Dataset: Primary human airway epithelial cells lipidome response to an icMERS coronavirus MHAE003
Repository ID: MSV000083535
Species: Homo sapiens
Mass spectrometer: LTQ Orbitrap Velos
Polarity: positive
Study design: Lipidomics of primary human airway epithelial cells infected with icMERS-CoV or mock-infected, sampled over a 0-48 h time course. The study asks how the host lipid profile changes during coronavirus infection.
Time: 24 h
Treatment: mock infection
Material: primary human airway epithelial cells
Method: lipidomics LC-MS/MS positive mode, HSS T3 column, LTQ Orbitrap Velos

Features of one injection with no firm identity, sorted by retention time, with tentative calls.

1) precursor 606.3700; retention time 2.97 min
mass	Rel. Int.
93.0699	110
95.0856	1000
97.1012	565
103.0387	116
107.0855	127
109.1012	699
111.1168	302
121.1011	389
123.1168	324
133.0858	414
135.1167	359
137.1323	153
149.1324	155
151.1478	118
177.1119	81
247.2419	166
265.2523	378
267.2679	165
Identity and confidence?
Small ions: 151.1478 C11H19+, 149.1324 C11H17+, 137.1323 C10H17+, 135.1167 C10H15+, 123.1168 C9H15+, 121.1011 C9H13+, 111.1168 C8H15+, 109.1012 C8H13+, 107.0855 C8H11+, 103.0387 C4H7O3+, 97.1012 C7H13+, 95.0856 C7H11+, 93.0699 C7H9+. No confident formula. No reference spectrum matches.

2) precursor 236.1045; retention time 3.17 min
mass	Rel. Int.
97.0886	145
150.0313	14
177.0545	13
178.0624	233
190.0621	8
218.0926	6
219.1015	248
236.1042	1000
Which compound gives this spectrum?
Tentative formulas, best first: C14H15NNaO+, score 0.10. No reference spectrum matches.

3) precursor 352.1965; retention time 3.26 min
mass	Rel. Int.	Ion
95.0849	215	C7H11+
97.0648	591	C6H9O+
99.0442	372	C5H7O2+
101.0598	314	C5H9O2+
111.0804	251	C7H11O+
113.0596	258	C6H9O2+
122.1489	104
123.0808	222	C8H11O+
123.1166	159	C9H15+
125.0598	165	C7H9O2+
131.0701	398	C6H11O3+
140.1433	1000
204.1348	102
220.1346	159	C13H18NO2+
269.2040	125
278.1732	179
308.1507	112
Best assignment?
Ion formula C15H30NO8+; adduct and structure open. This scan alone may not settle the call. (p = 0.90)

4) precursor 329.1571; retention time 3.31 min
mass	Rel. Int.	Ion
95.0468	34
123.0416	532	C5H8NaO2+
125.0209	109	C4H6NaO3+
137.0572	430	C6H10NaO2+
138.0651	113
140.1437	48
165.0514	77	C7H10NaO3+
181.0833	311	C8H14NaO3+
183.0625	713	C7H12NaO4+
195.0982	111	C9H16NaO3+
197.0780	806	C8H14NaO4+
223.0931	37
237.1065	30
239.0883	55	C10H16NaO5+
247.0922	66
255.1199	1000	C11H20NaO5+
299.1097	29
329.1567	931	precursor
Best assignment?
Likely formula C14H26O7 ([M+Na]+, ion C14H26NaO7+). (p = 0.81)

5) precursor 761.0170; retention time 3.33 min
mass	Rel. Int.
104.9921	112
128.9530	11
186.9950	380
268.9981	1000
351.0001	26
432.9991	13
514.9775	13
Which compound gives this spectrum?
Reads as salt cluster ion (C18H27O18Na10+). (p = 0.85)

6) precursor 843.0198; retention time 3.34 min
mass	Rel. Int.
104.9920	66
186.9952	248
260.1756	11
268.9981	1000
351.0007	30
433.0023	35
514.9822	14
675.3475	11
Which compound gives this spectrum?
Reads as salt cluster ion (C20H30O20Na11+). (p = 0.66)

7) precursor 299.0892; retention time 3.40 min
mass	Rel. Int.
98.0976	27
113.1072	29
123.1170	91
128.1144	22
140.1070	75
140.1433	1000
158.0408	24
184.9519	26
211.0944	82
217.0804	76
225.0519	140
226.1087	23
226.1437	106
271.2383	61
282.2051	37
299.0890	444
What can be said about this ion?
No confident formula. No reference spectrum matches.

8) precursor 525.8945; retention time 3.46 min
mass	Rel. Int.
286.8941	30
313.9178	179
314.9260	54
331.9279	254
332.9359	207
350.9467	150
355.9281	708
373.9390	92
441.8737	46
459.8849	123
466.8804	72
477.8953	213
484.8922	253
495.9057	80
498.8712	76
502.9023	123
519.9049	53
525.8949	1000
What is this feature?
Reads as inorganic or metal-containing ion. (p = 0.80)

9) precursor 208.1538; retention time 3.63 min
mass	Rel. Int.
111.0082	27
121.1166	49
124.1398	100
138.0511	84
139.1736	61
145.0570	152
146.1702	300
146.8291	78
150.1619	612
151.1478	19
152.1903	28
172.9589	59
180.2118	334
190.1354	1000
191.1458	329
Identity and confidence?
Ion formula C9H22NO4+; adduct and structure open. This scan alone may not settle the call. Much of the strong signal is not assigned to this ion.

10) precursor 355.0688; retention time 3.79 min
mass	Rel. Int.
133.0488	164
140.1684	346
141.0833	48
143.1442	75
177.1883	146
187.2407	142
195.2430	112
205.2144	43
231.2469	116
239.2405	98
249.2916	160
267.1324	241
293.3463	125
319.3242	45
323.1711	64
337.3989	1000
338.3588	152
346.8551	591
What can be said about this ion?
Reads as siloxane background ion. This scan alone may not settle the call. (p = 0.93)

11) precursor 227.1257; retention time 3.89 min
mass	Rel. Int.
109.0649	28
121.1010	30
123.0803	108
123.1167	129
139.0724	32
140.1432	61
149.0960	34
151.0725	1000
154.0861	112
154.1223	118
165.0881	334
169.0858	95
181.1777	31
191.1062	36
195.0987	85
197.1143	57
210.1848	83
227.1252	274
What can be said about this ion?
Tentative composition C12H19O4+. The call may need more than this one scan.

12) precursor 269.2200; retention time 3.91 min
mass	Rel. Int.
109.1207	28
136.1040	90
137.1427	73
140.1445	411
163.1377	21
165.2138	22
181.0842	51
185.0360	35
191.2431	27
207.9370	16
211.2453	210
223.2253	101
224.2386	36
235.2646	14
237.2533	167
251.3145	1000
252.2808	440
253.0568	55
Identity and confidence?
Tentative composition C15H29N2O2+. This scan alone may not settle the call. Much of the strong signal is not assigned to this ion.

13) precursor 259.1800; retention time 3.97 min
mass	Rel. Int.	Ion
122.0657	62
123.1168	196	C9H15+
124.1200	92
140.1432	1000	C9H18N+
146.0807	91
146.1176	108
151.1530	57
156.1385	114	C9H18NO+
160.0963	114
169.1319	76
231.1351	64
240.1577	52
242.1090	66
244.1733	62
What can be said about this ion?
Tentative composition C16H23N2O+. (p = 0.83)

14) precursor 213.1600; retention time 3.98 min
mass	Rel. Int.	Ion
96.0808	46	C6H10N+
98.0964	189	C6H12N+
99.0918	14	C5H11N2+
112.1121	61	C7H14N+
114.0910	32	C6H12NO+
123.1168	80	C9H15+
138.1276	273	C9H16N+
140.1068	81	C8H14NO+
140.1432	37	C9H18N+
153.0916	23	C9H13O2+
153.1385	233	C9H17N2+
155.0702	13
156.1014	17	C8H14NO2+
177.0908	43
195.1016	38
195.1380	23
196.1691	66
213.1591	1000	precursor
What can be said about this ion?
Tentative composition C11H21N2O2+. (p = 0.73)

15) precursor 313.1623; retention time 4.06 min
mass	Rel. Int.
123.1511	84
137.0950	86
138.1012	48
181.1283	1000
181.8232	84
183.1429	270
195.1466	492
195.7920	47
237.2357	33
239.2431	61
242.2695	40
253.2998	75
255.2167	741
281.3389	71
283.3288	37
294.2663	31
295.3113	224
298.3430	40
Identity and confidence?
Tentative composition C14H26NaO6+. This scan alone may not settle the call. Much of the strong signal is not assigned to this ion.

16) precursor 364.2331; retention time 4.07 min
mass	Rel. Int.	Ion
100.1125	378
100.9150	251
101.0590	406	C5H9O2+
115.0752	356	C6H11O2+
123.1167	376	C9H15+
126.8425	326
132.9904	311
140.1430	1000
162.1049	319	C11H14O+•
171.0518	310	C7H9NO4+•
267.8891	320
307.1141	498
309.6922	372
347.1808	365
What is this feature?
Tentative composition C17H34NO7+. This scan alone may not settle the call. (p = 0.87)

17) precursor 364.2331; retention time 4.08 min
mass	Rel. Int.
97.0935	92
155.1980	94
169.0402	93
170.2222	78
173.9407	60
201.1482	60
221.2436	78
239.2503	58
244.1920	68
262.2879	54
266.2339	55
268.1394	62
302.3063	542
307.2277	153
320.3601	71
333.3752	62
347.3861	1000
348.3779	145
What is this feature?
Tentative composition C17H34NO7+. This scan alone may not settle the call. Much of the strong signal is not assigned to this ion.

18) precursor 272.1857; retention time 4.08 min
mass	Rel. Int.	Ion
111.0437	12	C6H7O2+
115.0393	23	C5H7O3+
123.1169	101	C9H15+
140.1069	16	C8H14NO+
140.1433	66	C9H18N+
156.1385	40	C9H18NO+
157.1415	33
163.0725	9
167.1069	23	C10H15O2+
182.1827	9
195.0981	9
196.1033	15
205.1170	7
214.1419	9
254.2156	8
255.1225	11
257.1835	12
272.1855	1000	precursor
What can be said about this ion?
Tentative composition C14H26NO4+. This scan alone may not settle the call. (p = 0.74)

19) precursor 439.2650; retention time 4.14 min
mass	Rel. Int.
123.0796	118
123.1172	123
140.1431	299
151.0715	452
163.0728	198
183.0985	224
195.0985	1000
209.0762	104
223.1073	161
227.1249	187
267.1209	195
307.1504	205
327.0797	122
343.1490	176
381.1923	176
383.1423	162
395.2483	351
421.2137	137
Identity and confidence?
Small ions: 140.1431 C9H18N+, 123.1172 C9H15+. No confident formula. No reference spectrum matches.

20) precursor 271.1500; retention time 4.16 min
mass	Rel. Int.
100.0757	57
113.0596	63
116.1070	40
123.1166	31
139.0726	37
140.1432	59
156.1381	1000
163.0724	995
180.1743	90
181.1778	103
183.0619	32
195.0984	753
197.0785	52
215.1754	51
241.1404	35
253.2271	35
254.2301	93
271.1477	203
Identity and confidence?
No confident formula. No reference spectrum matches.

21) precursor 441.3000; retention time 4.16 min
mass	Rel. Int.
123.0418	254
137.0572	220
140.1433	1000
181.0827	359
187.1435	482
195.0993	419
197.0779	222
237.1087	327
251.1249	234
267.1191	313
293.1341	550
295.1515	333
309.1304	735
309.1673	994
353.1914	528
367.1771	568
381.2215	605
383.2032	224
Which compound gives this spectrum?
Tentative composition C29H37N4+.

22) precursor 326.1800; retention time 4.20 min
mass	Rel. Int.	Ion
131.0703	19
133.0495	188	C5H9O4+
133.0859	1000	C6H13O3+
177.0755	63	C7H13O5+
177.1118	147	C8H17O4+
221.1017	418	C9H17O6+
221.1381	122	C10H21O5+
265.1280	18
309.1541	382	C13H25O8+
326.1807	689	precursor
What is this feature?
[M+NH4]+ of C13H24O8; best candidate, uncertain: 1,3,6,9,12,15,18-heptaoxacycloicosan-2-one, O=C1OCCOCCOCCOCCOCCOCCO1. (p = 0.70).
Possible structures for C13H24O8 [M+NH4]+ (probability): 1,3,6,9,12,15,18-heptaoxacycloicosan-2-one, O=C1OCCOCCOCCOCCOCCOCCO1 (0.70) | 1,4,7,10,13,16-hexaoxacyclooctadecane-2-carboxylic acid, O=C(O)C1COCCOCCOCCOCCOCCO1 (0.05) | none of these (0.25)

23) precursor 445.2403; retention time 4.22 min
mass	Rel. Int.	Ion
123.0415	277	C5H8NaO2+
137.0571	285	C6H10NaO2+
139.0726	162	C6H12NaO2+
151.0730	66	C7H12NaO2+
181.0833	915	C8H14NaO3+
183.0625	365	C7H12NaO4+
195.0988	1000	C9H16NaO3+
197.0779	87	C8H14NaO4+
237.1098	61	C11H18NaO4+
237.1457	247	C12H22NaO3+
239.1251	434	C11H20NaO4+
253.1408	836	C12H22NaO4+
255.1199	183	C11H20NaO5+
297.1668	122	C14H26NaO5+
311.1826	173	C15H28NaO5+
313.1618	656	C14H26NaO6+
371.2038	505
445.2397	655	precursor
Which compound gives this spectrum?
Tentative composition C20H38NaO9+. (p = 0.69)

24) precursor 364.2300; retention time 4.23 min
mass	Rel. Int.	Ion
95.0857	162	C7H11+
97.0649	929	C6H9O+
99.0444	430	C5H7O2+
100.1122	185
101.0597	451	C5H9O2+
109.0649	268	C7H9O+
109.1005	125	C8H13+
113.0596	125	C6H9O2+
115.0755	1000	C6H11O2+
123.0804	432	C8H11O+
125.0595	223	C7H9O2+
137.0957	175	C9H13O+
147.0804	148	C10H11O+
157.0863	227	C8H13O3+
165.0908	220	C10H13O2+
169.0852	331	C9H13O3+
320.1978	191
364.2342	799	precursor
What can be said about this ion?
Likely formula C17H30O7 ([M+NH4]+, ion C17H34NO7+). (p = 0.73)

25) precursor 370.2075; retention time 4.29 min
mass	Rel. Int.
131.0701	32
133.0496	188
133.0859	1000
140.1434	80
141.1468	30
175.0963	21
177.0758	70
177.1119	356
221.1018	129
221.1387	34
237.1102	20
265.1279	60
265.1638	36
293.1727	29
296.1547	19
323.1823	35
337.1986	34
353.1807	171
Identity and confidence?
Losses from the precursor: NH3 to 353.1807. Small ions: 140.1434 C9H18N+. Tentative formulas, best first: C15H32NO9+, score 0.30. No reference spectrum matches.
